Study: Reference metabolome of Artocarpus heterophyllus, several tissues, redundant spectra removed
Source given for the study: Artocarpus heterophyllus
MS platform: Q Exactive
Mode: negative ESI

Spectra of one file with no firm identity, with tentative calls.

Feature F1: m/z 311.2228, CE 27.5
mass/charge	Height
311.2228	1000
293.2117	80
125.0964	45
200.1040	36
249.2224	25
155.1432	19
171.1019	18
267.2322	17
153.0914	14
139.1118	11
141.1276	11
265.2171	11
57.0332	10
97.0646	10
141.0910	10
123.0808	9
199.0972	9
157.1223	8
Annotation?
Ion formula probably C18H31O4-. This spectrum alone may not be enough to confirm it.

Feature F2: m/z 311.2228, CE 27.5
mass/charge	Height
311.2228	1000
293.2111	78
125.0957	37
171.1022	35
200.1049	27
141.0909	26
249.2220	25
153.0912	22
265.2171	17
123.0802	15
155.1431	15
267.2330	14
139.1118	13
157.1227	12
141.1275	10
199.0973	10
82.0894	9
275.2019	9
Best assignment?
Ion formula probably C18H31O4-. This spectrum alone may not be enough to confirm it.

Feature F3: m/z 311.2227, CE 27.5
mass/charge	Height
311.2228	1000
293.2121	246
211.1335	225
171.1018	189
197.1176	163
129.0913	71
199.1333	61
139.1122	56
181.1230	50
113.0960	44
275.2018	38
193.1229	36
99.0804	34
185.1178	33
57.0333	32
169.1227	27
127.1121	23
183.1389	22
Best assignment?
Ion formula probably C18H31O4-. This spectrum alone may not be enough to confirm it.
Fragment ions: 139.1122: C9H15O-; 181.1230: C11H17O2-; 183.1389: C11H19O2-; 185.1178: C10H17O3-; 193.1229: C12H17O2-; 211.1335: C12H19O3-; 275.2018: C18H27O2-; 293.2121: C18H29O3-; 311.2228: C18H31O4- (precursor)

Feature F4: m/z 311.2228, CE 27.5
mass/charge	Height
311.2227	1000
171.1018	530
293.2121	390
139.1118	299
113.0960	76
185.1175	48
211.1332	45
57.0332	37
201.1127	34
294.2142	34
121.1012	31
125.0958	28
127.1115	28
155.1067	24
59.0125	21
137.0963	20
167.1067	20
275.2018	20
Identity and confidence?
Ion formula probably C18H31O4-. This spectrum alone may not be enough to confirm it.

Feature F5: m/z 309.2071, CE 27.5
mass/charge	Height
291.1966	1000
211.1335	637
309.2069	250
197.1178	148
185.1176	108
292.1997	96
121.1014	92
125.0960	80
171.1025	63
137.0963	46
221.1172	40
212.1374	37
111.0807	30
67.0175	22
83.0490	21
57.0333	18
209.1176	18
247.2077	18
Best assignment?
Ion formula probably C18H29O4-. This spectrum alone may not be enough to confirm it.
Fragment ions: 171.1025: C9H15O3-; 197.1178: C11H17O3-; 211.1335: C12H19O3-; 291.1966: C18H27O3-; 309.2069: C18H29O4- (precursor)

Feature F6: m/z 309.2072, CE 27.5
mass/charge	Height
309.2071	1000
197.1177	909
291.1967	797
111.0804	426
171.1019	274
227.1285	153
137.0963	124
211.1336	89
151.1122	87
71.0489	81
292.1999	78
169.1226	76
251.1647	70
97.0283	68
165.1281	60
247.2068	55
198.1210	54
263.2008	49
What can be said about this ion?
Ion formula probably C18H29O4-. This spectrum alone may not be enough to confirm it.

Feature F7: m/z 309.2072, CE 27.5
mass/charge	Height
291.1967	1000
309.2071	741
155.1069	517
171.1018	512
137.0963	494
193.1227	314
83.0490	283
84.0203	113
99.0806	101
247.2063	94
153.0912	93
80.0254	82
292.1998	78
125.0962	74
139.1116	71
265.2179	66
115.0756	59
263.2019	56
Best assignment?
Ion formula probably C18H29O4-. This spectrum alone may not be enough to confirm it.

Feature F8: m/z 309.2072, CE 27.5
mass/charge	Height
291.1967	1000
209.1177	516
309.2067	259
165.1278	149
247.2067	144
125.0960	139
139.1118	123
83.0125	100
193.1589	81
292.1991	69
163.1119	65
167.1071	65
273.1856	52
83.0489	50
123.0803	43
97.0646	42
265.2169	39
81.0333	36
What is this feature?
Ion formula probably C18H29O4-. This spectrum alone may not be enough to confirm it.
Fragment ions: 165.1278: C11H17O-; 167.1071: C10H15O2-; 247.2067: C17H27O-; 273.1856: C18H25O2-; 291.1967: C18H27O3-; 309.2067: C18H29O4- (precursor)

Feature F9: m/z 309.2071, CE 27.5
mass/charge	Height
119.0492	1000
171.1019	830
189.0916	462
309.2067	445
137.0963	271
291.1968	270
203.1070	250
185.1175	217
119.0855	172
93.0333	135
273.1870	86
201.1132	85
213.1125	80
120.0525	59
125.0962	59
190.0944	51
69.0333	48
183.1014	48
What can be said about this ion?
Ion formula probably C18H29O4-. This spectrum alone may not be enough to confirm it.

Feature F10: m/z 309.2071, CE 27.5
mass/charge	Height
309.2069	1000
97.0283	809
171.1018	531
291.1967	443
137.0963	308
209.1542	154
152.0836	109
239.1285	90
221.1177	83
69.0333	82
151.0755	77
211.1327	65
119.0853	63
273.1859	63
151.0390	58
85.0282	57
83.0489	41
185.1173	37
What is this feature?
Ion formula probably C18H29O4-. This spectrum alone may not be enough to confirm it.

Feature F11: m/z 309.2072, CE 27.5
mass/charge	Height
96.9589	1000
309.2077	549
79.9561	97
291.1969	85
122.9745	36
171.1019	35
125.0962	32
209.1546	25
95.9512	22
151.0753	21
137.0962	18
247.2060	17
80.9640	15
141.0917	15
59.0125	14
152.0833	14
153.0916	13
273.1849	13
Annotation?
Ion formula probably C18H29O4-.

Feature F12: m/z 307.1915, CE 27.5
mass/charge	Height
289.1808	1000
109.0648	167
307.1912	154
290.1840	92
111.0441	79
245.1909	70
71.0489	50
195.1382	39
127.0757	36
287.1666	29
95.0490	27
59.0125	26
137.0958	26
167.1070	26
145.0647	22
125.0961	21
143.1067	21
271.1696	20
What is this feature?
Ion formula probably C18H27O4-. This spectrum alone may not be enough to confirm it.
Fragment ions: 245.1909: C17H25O-; 289.1808: C18H25O3-; 307.1912: C18H27O4- (precursor)

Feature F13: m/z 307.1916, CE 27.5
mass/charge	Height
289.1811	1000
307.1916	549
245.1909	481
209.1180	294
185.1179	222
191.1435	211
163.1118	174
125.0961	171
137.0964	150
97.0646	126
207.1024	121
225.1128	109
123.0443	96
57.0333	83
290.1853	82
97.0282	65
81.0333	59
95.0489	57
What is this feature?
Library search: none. Formula candidates: C18H27O4- (score 0.94, explains 22%). Assuming C18H27O4-: main product ions: 289.1811 C18H25O3-, 245.1909 C17H25O-, 225.1128 C12H17O4-, 209.1180 C12H17O3-, 207.1024 C12H15O3-, 191.1435 C13H19O-, 185.1179 C10H17O3-. Neutral losses: H2O to 289.1811.

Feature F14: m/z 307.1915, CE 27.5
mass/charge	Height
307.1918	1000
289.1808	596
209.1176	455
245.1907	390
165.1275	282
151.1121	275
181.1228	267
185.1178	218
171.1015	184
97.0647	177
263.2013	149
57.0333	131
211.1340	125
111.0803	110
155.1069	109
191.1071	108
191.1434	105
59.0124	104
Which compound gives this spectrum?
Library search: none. No formula scored well. Neutral losses: H2O to 289.1808, CO2 to 263.2013.

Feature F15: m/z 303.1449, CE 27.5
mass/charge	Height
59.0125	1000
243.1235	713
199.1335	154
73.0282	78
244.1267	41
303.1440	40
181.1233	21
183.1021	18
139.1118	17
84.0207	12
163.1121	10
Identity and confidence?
The ion is C14H23O7-.

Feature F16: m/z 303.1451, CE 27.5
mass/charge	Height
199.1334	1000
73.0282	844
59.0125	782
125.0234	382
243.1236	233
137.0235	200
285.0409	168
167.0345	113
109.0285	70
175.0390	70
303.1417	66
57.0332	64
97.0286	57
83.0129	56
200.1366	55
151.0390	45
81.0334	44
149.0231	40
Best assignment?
Ion formula probably C14H23O7-.

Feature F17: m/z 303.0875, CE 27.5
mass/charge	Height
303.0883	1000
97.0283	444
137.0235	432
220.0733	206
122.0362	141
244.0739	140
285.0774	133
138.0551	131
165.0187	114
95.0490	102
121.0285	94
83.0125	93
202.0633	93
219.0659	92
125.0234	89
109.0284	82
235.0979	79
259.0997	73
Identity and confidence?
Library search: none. No formula scored well. Neutral losses: H2O to 285.0774. Fragments with one fitting formula: 122.0362 C5H4N3O-.

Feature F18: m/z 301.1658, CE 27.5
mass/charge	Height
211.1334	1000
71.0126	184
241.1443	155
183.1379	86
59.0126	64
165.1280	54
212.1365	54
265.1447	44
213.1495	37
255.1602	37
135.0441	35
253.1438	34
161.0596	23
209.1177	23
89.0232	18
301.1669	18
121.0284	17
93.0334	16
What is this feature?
Ion formula probably C15H25O6-. This spectrum alone may not be enough to confirm it.
Fragment ions: 165.1280: C11H17O-; 211.1334: C12H19O3-; 241.1443: C13H21O4-; 265.1447: C15H21O4-; 301.1669: C15H25O6- (precursor)

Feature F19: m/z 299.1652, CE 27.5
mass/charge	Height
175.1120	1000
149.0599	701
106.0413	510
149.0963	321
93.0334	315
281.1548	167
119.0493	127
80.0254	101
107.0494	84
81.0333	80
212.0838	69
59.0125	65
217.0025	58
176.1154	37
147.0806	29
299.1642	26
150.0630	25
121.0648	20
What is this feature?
The ion is C19H23O3-.

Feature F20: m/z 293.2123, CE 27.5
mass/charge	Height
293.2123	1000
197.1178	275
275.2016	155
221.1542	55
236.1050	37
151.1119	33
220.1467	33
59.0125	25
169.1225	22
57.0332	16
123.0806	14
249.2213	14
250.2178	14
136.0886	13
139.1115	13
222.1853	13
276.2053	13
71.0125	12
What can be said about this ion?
Ion formula probably C18H29O3-. This spectrum alone may not be enough to confirm it.
Fragment ions: 197.1178: C11H17O3-; 220.1467: C14H20O2-•; 221.1542: C14H21O2-; 275.2016: C18H27O2-; 293.2123: C18H29O3- (precursor)

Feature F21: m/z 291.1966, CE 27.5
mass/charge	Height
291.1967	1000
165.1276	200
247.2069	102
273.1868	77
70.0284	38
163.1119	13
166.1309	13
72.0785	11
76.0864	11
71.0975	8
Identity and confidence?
Ion formula probably C18H27O3-. This spectrum alone may not be enough to confirm it.

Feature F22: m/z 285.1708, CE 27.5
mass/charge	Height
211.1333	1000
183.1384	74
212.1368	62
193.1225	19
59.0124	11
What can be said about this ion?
Ion formula probably C15H25O5-.

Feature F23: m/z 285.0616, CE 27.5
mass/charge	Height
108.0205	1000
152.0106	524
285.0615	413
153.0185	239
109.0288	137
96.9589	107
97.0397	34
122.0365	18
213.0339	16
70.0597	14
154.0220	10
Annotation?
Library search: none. No formula scored well. Neutral losses: C6H8O6 to 109.0288. Fragments with one fitting formula: 108.0205 C4H2N3O-.

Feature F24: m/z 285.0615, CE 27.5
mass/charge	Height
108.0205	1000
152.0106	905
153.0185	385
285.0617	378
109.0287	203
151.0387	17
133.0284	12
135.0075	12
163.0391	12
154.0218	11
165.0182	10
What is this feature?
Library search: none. No formula scored well. Neutral losses: C5H8O4 to 153.0185, C6H8O6 to 109.0287. Fragments with one fitting formula: 108.0205 C4H2N3O-.

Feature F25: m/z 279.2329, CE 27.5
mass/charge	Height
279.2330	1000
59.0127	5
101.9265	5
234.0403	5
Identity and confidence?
Ion formula probably C18H31O2-.
